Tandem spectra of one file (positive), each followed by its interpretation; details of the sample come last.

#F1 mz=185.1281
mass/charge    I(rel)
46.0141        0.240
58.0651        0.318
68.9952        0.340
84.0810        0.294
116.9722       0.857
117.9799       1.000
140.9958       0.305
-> Ion formula C9H17N2O2+; adduct and structure open. A better scan would help confirm this. Some main peaks are unassigned, so the spectrum may be mixed. The spectrum may be mixed. Elutes at 11.9 min. Energy setting: 50.

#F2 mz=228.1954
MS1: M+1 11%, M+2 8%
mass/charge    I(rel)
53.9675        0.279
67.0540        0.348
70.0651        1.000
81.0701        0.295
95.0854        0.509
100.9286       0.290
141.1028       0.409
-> C13H26NO2+; most likely C13H25NO2 as [M+H]+. No structure assigned. Elutes at 11.9 min. Energy setting: 50.
Peaks: 95.0854 C7H11+; 81.0701 C6H9+; 70.0651 C4H8N+; 67.0540 C5H7+

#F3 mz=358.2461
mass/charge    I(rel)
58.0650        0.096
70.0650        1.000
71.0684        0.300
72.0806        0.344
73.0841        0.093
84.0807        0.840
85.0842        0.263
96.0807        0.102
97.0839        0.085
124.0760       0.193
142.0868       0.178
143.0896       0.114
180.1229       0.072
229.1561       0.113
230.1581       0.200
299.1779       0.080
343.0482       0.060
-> Fragments with one fitting formula: 124.0760 C7H10NO+, 96.0807 C6H10N+, 84.0807 C5H10N+, 72.0806 C4H10N+, 70.0650 C4H8N+, 58.0650 C3H8N+. The spectrum may be mixed. Elutes at 12.0 min. Energy setting: 50.

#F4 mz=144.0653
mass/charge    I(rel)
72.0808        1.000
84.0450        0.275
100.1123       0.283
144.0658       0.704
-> C6H10NO3+; most likely C6H9NO3 as [M+H]+. No structure assigned. The spectrum may be mixed. Elutes at 12.0 min. Energy setting: 50.
Chance of each structure for C6H9NO3 [M+H]+: Trimethadione, CN1C(=O)OC(C)(C)C1=O, p=41%; 5,6-dimethylmorpholine-2,3-dione, CC1NC(=O)C(=O)OC1C, p=3%; other, p=56%
Peaks: 144.0658 C6H10NO3+ (precursor); 84.0450 C4H6NO+; 72.0808 C4H10N+

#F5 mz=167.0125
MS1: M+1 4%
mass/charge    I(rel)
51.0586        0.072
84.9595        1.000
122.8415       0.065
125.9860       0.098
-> Reads as inorganic or metal-containing ion. Elutes at 11.9 min. Energy setting: 50.

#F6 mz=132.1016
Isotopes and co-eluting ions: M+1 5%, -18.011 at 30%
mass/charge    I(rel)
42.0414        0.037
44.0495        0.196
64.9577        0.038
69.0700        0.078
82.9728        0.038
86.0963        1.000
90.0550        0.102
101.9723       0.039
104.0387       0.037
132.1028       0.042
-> [M+H]+ of C6H13NO2; probably Leucine, CC(C)CC(N)C(=O)O or a near isomer. Class: Carboxylic acids and derivatives. Elutes at 11.9 min. Energy setting: 50.
Chance of each structure for C6H13NO2 [M+H]+: Leucine, CC(C)CC(N)C(=O)O, p=80%; other, p=20%
Peaks: 132.1028 C6H14NO2+ (precursor); 90.0550 C3H8NO2+; 86.0963 C5H12N+; 69.0700 C5H9+; 44.0495 C2H6N+

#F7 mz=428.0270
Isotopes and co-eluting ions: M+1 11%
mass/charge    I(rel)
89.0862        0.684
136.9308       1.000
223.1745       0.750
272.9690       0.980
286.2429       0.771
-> Reads as inorganic or metal-containing ion. A better scan would help confirm this. Elutes at 12.0 min. Energy setting: 50.

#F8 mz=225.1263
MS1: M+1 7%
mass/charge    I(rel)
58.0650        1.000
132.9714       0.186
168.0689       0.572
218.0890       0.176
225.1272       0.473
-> Ion formula probably C8H21N2O3S+. Elutes at 11.9 min. Energy setting: 50.
Peaks: 225.1272 C8H21N2O3S+ (precursor); 168.0689 C5H14NO3S+; 58.0650 C3H8N+

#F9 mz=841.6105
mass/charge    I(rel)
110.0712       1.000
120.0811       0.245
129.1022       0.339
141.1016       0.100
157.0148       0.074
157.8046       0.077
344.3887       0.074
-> Fragments with one fitting formula: 129.1022 C6H13N2O+, 110.0712 C5H8N3+. The spectrum may be mixed. Elutes at 12.0 min. Energy setting: 50.

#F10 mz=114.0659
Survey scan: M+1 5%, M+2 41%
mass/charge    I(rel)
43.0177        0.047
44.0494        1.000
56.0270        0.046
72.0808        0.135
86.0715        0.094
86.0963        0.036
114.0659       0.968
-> [M+H]+ of C4H7N3O, probably Creatinine, CN1CC(=O)NC1=N. Class: Carboxylic acids and derivatives. Elutes at 12.0 min. Energy setting: 50.
Chance of each structure for C4H7N3O [M+H]+: Creatinine, CN1CC(=O)NC1=N, p=87%; other, p=13%
Peaks: 114.0659 C4H8N3O+ (precursor); 86.0715 C3H8N3+; 44.0494 C2H6N+; 43.0177 C2H3O+

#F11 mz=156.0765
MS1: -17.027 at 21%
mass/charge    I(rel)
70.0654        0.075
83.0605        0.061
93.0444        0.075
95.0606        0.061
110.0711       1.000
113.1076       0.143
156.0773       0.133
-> [M+H]+ of C6H9N3O2, probably histidine, NC(Cc1c[nH]cn1)C(=O)O. Class: Carboxylic acids and derivatives. Elutes at 11.9 min. Energy setting: 50.
Chance of each structure for C6H9N3O2 [M+H]+: histidine, NC(Cc1c[nH]cn1)C(=O)O, p=86%; other, p=14%
Peaks: 156.0773 C6H10N3O2+ (precursor); 110.0711 C5H8N3+ histidine immonium; 95.0606 C5H7N2+; 93.0444 C5H5N2+; 83.0605 C4H7N2+ (piece *Cc1c[nH]cn1); 70.0654 C4H8N+

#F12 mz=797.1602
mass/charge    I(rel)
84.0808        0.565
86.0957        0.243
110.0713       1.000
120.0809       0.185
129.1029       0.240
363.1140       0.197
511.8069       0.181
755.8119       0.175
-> Fragments with one fitting formula: 120.0809 C8H10N+, 110.0713 C5H8N3+, 84.0808 C5H10N+. The spectrum may be mixed. Elutes at 11.9 min. Energy setting: 50.

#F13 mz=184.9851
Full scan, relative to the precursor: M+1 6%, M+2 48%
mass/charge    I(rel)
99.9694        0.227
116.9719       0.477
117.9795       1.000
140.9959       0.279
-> Reads as inorganic or metal-containing ion. Elutes at 11.9 min. Energy setting: 50.

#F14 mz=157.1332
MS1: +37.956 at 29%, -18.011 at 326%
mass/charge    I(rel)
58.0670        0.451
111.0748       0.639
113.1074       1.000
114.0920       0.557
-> C8H17N2O+; most likely C8H16N2O as [M+H]+. No structure assigned. Elutes at 11.9 min. Energy setting: 50.
Chance of each structure for C8H16N2O [M+H]+: 1-(4-ethylpiperazin-1-yl)ethanone, CCN1CCN(C(C)=O)CC1, p=10%; 4-oxa-1,8-diazabicyclo[5.3.1]undecane, C1CN2CCOCCC(C2)N1, p=4%; other, p=86%
Peaks: 114.0920 C6H12NO+; 113.1074 C6H13N2+

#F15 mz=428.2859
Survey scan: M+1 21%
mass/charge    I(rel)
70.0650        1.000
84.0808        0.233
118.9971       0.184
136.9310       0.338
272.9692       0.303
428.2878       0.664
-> Fragments with one fitting formula: 84.0808 C5H10N+, 70.0650 C4H8N+. Elutes at 11.9 min. Energy setting: 50.

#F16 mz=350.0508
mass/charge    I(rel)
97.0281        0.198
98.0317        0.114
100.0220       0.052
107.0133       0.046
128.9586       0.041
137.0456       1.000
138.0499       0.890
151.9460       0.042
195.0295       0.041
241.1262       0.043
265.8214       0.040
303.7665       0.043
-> Tentative formulas, best first: C16H16NO4S2+ (score 0.90, explains 59%). The first would be C16H15NO4S2 as [M+H]+. Under C16H16NO4S2+: main product ions: 195.0295 C10H11S2+, 151.9460 C2H2NO3S2+, 100.0220 C4H6NS+, 97.0281 C5H5O2+. The spectrum may be mixed. Elutes at 11.9 min. Energy setting: 50.

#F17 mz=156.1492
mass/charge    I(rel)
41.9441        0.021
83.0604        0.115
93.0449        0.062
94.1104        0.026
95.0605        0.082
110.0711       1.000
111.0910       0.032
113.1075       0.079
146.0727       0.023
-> Ion formula probably C8H18N3+. Some main peaks are unassigned, so the spectrum may be mixed. The spectrum may be mixed. Elutes at 11.9 min. Energy setting: 50.

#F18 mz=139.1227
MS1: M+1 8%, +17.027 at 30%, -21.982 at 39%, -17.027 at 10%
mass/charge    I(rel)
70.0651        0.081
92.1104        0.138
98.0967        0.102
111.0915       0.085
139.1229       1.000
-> Ion formula C8H15N2+; adduct and structure open. Elutes at 11.9 min. Energy setting: 50.
Peaks: 139.1229 C8H15N2+ (precursor); 111.0915 C6H11N2+; 98.0967 C6H12N+; 70.0651 C4H8N+

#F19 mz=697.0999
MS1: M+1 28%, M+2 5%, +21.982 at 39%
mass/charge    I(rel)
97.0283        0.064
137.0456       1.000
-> Ion formula C20H27N8O16P2+; adduct and structure open. A better scan would help confirm this. Elutes at 12.0 min. Energy setting: 50.
Chance of each structure for C10H13N4O8P [2M+H]+: Inosine-5'-monophosphate, O=c1nc[nH]c2c1ncn2C1OC(COP(=O)(O)O)C(O)C1O, p=30%; other, p=70%
Peaks: 137.0456 C5H5N4O+; 97.0283 C5H5O2+

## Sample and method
Sample origin: Homo sapiens (uninfected)
MS platform: Thermo Orbitrap Exploris 240
Health: uninfected
Dose: 41 µM
Time: 8 h
Material: red blood cells
Sample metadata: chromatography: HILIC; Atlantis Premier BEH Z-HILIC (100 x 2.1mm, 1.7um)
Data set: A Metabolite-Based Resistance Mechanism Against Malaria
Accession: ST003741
